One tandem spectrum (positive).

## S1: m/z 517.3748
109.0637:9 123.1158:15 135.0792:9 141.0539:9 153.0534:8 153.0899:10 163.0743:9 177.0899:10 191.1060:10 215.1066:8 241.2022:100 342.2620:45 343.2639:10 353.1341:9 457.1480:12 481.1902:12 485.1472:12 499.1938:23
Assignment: Best ion formula, uncertain: C32H50N2NaO2+. This ion alone may not settle the call. (p = 0.63). RT 5.4 min.
Peak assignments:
- m/z 342.2620 C20H35N2NaO+•
- m/z 191.1060 C12H15O2+
- m/z 177.0899 C11H13O2+
- m/z 163.0743 C10H11O2+
- m/z 153.0899 C9H13O2+
- m/z 135.0792 C9H11O+
- m/z 123.1158 C9H15+
- m/z 109.0637 C7H9O+

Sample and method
Source given for the study: environmental samples
Acquired on: LTQ Orbitrap Elite
Run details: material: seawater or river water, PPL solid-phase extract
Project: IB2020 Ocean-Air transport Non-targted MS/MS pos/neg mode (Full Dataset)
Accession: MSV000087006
